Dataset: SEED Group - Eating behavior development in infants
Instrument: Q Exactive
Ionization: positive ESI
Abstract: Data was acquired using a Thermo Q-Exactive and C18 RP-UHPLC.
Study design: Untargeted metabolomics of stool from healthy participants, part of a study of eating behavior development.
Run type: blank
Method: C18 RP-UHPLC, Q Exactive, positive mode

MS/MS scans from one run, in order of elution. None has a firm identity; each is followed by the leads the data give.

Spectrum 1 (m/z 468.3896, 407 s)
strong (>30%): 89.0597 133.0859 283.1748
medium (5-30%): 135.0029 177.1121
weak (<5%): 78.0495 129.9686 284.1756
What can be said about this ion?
C24H54NO7+; most likely C24H50O7 as [M+NH4]+. No structure assigned. Likely class: Organooxygen compounds.
Peak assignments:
  283.1748 = C12H27O7+ (loss of C12H27N)
Ranked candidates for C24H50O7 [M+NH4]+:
  Hexaethylene glycol monododecyl ether, CCCCCCCCCCCCOCCOCCOCCOCCOCCOCCO: 15%
  CCCCCCCCCCC(C)OCCOCCOCCOCCOCCOCCO (in silico): 5%
  CCCCCCCC(CCCC)OCCOCCOCCOCCOCCOCCO: 4%
  something else: 76%

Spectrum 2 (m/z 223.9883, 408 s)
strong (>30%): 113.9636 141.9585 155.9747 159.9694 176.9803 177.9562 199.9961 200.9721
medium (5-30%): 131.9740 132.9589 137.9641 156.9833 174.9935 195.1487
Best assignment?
Reads as inorganic or metal-containing ion.

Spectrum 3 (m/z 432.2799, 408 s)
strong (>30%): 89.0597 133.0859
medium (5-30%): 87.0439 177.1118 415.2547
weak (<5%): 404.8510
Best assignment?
[M+NH4]+ of C18H38O10, probably Nonaethylene glycol, OCCOCCOCCOCCOCCOCCOCCOCCOCCO. Likely class: Organooxygen compounds.
Peak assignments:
  87.0439 = C4H7O2+
  89.0597 = C4H9O2+ (piece *CCOCCO)
  133.0859 = C6H13O3+ (piece *CCOCCOCCO)
  177.1118 = C8H17O4+ (piece *CCOCCOCCOCCO)
  415.2547 = C18H39O10+ (loss of NH3)
Ranked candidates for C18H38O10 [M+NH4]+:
  Nonaethylene glycol, OCCOCCOCCOCCOCCOCCOCCOCCOCCO: 88%
  something else: 12%

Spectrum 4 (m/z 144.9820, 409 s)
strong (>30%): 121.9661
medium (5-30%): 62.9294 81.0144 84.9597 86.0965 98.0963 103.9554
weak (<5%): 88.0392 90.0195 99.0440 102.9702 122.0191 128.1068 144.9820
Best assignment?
Reads as inorganic or metal-containing ion.

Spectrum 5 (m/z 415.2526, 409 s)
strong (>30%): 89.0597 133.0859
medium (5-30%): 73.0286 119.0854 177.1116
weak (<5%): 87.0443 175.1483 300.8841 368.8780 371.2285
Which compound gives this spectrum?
[M+H]+ of C18H38O10, probably Nonaethylene glycol, OCCOCCOCCOCCOCCOCCOCCOCCOCCO. Likely class: Organooxygen compounds. A better scan would help confirm this.
Peak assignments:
  73.0286 = C3H5O2+
  89.0597 = C4H9O2+ (piece *CCOCCO)
  119.0854 = C9H11+
  133.0859 = C6H13O3+ (piece *CCOCCOCCO)
  177.1116 = C8H17O4+ (piece *CCOCCOCCOCCO)
Ranked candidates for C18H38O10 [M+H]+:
  Nonaethylene glycol, OCCOCCOCCOCCOCCOCCOCCOCCOCCO: 78%
  something else: 22%

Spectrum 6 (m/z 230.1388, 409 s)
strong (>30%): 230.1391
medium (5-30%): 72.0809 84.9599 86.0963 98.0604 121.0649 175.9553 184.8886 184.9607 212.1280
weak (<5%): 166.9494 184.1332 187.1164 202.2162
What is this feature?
Ion formula probably C11H20NO4+. A better scan would help confirm this.

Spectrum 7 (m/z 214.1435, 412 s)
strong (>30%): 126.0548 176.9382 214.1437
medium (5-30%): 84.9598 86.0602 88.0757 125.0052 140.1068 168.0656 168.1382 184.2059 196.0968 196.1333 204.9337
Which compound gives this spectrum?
The ion is C11H20NO3+.

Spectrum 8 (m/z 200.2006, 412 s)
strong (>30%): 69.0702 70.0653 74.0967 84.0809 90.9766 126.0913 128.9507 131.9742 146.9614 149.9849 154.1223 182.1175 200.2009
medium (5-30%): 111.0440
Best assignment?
C12H26NO+; most likely C12H25NO as [M+H]+. No structure assigned.
